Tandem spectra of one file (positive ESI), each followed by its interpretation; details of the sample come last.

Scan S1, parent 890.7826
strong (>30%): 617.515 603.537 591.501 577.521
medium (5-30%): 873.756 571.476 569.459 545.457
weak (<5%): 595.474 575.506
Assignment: Best ion formula, uncertain: C55H104NO7+. Elutes at 573 s.
Annotated peaks: 873.756 C55H101O7+ (NH3 lost); 617.515 C39H69O5+; 603.537 C39H71O4+; 591.501 C37H67O5+; 577.521 C37H69O4+; 575.506 C37H67O4+; 545.457 C35H61O4+

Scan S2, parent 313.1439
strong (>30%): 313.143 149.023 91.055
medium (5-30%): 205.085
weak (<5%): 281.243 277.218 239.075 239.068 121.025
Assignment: [M+H]+ of C19H20O4; probably Benzyl butyl phthalate, CCCCOC(=O)c1ccccc1C(=O)OCc1ccccc1 or a near isomer. Likely class: Benzene and substituted derivatives. Elutes at 528 s.
Annotated peaks: 313.143 C19H21O4+ precursor; 205.085 C12H13O3+; 149.023 C8H5O3+; 91.055 C7H7+
Candidates for C19H20O4 [M+H]+, with the chance of each: Benzyl butyl phthalate, CCCCOC(=O)c1ccccc1C(=O)OCc1ccccc1 (0.45); something else (0.55)

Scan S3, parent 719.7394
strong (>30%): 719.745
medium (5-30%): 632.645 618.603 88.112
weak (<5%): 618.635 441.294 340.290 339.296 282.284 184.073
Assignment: Low-mass fragments fit 88.112 C5H14N+. Tentative formulas, best first: C47H95N2O2+ (score 0.14, explains 39%). Elutes at 517 s.

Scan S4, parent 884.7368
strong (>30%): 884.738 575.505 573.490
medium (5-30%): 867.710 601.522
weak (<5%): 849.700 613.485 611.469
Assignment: Best ion formula, uncertain: C55H98NO7+. Elutes at 570 s.
Annotated peaks: 884.738 C55H98NO7+ precursor; 867.710 C55H95O7+ (NH3 lost); 849.700 C55H93O6+ (H2O + NH3 lost); 611.469 C39H63O5+; 601.522 C39H69O4+; 575.505 C37H67O4+; 573.490 C37H65O4+

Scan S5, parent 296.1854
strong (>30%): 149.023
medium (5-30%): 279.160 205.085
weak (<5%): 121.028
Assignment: [M+NH4]+ of C16H22O4; probably Dibutyl phthalate, CCCCOC(=O)c1ccccc1C(=O)OCCCC or a near isomer. Likely class: Benzene and substituted derivatives. Elutes at 551 s.
Annotated peaks: 279.160 C16H23O4+ (NH3 lost); 149.023 C8H5O3+
Candidates for C16H22O4 [M+NH4]+, with the chance of each: Dibutyl phthalate, CCCCOC(=O)c1ccccc1C(=O)OCCCC (0.45); Diisobutyl phthalate, CC(C)COC(=O)c1ccccc1C(=O)OCC(C)C (0.03); something else (0.52)

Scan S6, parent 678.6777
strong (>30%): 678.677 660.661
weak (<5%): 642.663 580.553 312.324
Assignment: Likely formula C44H87NO3 ([M+H]+, ion C44H88NO3+). Likely class: Sphingolipids. This scan alone may not settle the call. Elutes at 542 s.
Annotated peaks: 678.677 C44H88NO3+ precursor; 660.661 C44H86NO2+ (H2O lost)

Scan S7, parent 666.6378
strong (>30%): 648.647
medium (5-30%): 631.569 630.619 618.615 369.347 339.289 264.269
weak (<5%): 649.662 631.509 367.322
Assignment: Best ion formula, uncertain: C42H84NO4+. This scan alone may not settle the call. Elutes at 522 s.

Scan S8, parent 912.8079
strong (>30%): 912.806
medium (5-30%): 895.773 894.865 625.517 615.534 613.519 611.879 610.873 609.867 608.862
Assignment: Best ion formula, uncertain: C58H106NO6+. Elutes at 622 s.
Annotated peaks: 912.806 C58H106NO6+ precursor; 895.773 C58H103O6+ (NH3 lost); 625.517 C41H69O4+; 615.534 C40H71O4+; 613.519 C40H69O4+

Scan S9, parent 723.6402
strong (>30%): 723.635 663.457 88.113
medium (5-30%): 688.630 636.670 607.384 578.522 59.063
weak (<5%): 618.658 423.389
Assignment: Best ion formula, uncertain: C47H83N2O3+. Another ion of the same compound would help confirm this. Elutes at 556 s.

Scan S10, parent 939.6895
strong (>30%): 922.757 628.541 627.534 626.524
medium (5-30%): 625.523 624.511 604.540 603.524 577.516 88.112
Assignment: Best ion formula, uncertain: C59H96KO6+. Elutes at 594 s.
Annotated peaks: 628.541 C41H72O4+•; 627.534 C41H71O4+; 626.524 C41H70O4+•; 625.523 C41H69O4+; 604.540 C39H72O4+•; 603.524 C41H72K+; 577.516 C37H69O4+

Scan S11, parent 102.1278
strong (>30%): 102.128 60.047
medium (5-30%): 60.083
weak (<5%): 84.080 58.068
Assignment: Best ion formula, uncertain: C6H16N+. Some main peaks are unassigned, so the spectrum may be mixed. Elutes at 503 s.

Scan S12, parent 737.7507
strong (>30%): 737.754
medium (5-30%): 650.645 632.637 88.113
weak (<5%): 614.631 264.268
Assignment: Low-mass fragments fit 88.113 C5H14N+. Tentative formulas, best first: C47H97N2O3+ (score 0.42, explains 54%). Elutes at 532 s.

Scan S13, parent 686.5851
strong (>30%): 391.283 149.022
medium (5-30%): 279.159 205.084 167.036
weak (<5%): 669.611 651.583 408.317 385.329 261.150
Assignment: Probably Cer 42:2;O2, C42H81NO3, as [M+K]+. Another ion of the same compound would help confirm this. Elutes at 509 s.

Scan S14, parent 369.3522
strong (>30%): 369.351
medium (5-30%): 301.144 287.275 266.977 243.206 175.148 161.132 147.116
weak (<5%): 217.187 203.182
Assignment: The ion is C27H45+. Elutes at 510 s.

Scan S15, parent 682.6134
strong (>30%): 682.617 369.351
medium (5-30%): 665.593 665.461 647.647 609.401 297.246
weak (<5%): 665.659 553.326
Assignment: Lipid CE 18:2;O (C45H76O3, [M+NH4]+); chains and positions are not fixed. This scan alone may not settle the call. Elutes at 577 s.
Annotated peaks: 682.617 C45H80NO3+ precursor; 369.351 C27H45+; 297.246 C21H31N+•

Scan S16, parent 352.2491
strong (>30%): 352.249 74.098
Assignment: The ion is C20H34NO4+. This scan alone may not settle the call. Elutes at 534 s.

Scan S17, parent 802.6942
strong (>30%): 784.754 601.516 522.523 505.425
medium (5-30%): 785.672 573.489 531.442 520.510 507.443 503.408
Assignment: Best ion formula, uncertain: C50H92NO6+. Elutes at 572 s.
Annotated peaks: 601.516 C39H69O4+; 573.489 C37H65O4+; 531.442 C34H59O4+; 522.523 C34H68NO2+; 520.510 C34H66NO2+; 507.443 C32H59O4+; 505.425 C32H57O4+; 503.408 C32H55O4+

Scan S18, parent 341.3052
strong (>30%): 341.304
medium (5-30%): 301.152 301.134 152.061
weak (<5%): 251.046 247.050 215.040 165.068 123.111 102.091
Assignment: Best ion formula, uncertain: C21H41O3+. This scan alone may not settle the call. Elutes at 508 s.

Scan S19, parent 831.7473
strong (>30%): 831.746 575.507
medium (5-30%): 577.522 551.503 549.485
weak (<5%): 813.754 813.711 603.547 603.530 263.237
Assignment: Best ion formula, uncertain: C53H99O6+. Another ion of the same compound would help confirm this. Elutes at 621 s.
Annotated peaks: 831.746 C53H99O6+ precursor; 577.522 C37H69O4+; 551.503 C35H67O4+; 549.485 C35H65O4+; 263.237 C18H31O+

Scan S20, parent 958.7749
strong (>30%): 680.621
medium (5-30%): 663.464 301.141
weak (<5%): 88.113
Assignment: Best ion formula, uncertain: C56H105NNaO9+. Another ion of the same compound would help confirm this. Elutes at 556 s.
Annotated peaks: 680.621 C42H82NO5+; 301.141 C16H22NaO4+; 88.113 C5H14N+

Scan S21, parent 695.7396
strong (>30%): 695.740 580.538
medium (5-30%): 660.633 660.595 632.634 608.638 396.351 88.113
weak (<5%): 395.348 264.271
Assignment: Reads as inorganic or metal-containing ion. Elutes at 534 s.

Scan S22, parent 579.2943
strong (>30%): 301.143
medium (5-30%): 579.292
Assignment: Best ion formula, uncertain: C32H44NaO8+. This scan alone may not settle the call. Elutes at 504 s.
Annotated peaks: 579.292 C32H44NaO8+ precursor; 301.143 C18H21O4+

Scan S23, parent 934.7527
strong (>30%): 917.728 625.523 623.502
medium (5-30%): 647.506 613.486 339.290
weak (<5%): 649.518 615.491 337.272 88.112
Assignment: Best ion formula, uncertain: C59H100NO7+. Likely class: Glycerolipids. Elutes at 571 s.
Annotated peaks: 917.728 C59H97O7+ (NH3 lost); 647.506 C43H67O4+; 625.523 C44H67NO+•; 623.502 C41H67O4+; 339.290 C21H39O3+

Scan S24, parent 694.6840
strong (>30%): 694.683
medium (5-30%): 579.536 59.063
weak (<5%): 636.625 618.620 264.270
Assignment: Reads as inorganic or metal-containing ion. Elutes at 519 s.

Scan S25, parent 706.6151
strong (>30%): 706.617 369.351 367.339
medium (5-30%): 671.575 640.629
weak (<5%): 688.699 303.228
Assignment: Probably CE 20:4;O, C47H76O3, as [M+NH4]+. This scan alone may not settle the call. Elutes at 552 s.
Annotated peaks: 706.617 C47H80NO3+ precursor; 671.575 C47H75O2+ (H2O + NH3 lost); 369.351 C27H45+

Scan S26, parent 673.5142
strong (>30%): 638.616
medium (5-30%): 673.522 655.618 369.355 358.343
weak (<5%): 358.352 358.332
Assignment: Reads as inorganic or metal-containing ion. Elutes at 555 s.

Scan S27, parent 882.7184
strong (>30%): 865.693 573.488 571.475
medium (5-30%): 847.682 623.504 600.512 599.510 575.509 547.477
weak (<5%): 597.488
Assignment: Likely formula C55H92O7 ([M+NH4]+, ion C55H96NO7+). Likely class: Glycerolipids. Elutes at 558 s.
Annotated peaks: 865.693 C55H93O7+ (NH3 lost); 847.682 C55H91O6+ (H2O + NH3 lost); 623.504 C41H67O4+; 597.488 C39H65O4+; 573.488 C37H65O4+

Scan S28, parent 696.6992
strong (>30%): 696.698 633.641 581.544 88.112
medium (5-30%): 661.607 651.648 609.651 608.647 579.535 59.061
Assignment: Reads as inorganic or metal-containing ion. This scan alone may not settle the call. Elutes at 532 s.

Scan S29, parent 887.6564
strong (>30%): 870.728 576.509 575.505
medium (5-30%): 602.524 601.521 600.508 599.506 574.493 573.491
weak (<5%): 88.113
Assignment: Best ion formula, uncertain: C55H92KO6+. Elutes at 579 s.
Annotated peaks: 602.524 C39H70O4+•; 601.521 C39H69O4+; 600.508 C39H68O4+•; 599.506 C39H67O4+; 576.509 C37H68O4+•; 575.505 C37H67O4+; 574.493 C37H66O4+•; 573.491 C37H65O4+

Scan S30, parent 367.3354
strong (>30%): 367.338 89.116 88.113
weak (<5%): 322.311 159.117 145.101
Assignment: The ion is C27H43+. May be an in-source fragment. Some main peaks are unassigned, so the spectrum may be mixed. Elutes at 582 s.

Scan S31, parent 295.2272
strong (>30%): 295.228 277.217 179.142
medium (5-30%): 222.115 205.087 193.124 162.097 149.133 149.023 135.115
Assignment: A weak lead: FA 18:3;O, C18H30O3, [M+H]+. Elutes at 564 s.
Annotated peaks: 295.228 C18H31O3+ precursor; 277.217 C18H29O2+ (H2O lost); 149.133 C11H17+

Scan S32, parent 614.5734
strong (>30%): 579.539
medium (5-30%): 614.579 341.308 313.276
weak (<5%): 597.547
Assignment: The ion is C37H76NO5+. This scan alone may not settle the call. Elutes at 504 s.

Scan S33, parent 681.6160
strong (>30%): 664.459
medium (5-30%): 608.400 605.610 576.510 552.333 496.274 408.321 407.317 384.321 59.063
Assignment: The ion is C41H81N2O5+. Another ion of the same compound would help confirm this. Elutes at 507 s.

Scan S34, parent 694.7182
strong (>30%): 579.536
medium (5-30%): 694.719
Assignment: Reads as inorganic or metal-containing ion. Elutes at 559 s.

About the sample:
Source: Homo sapiens
Run details: material: plasma; neuropathy: no neuropathy; method: reversed-phase LC-MS QTOF positive mode; clinical group: Pre-diabetic
Data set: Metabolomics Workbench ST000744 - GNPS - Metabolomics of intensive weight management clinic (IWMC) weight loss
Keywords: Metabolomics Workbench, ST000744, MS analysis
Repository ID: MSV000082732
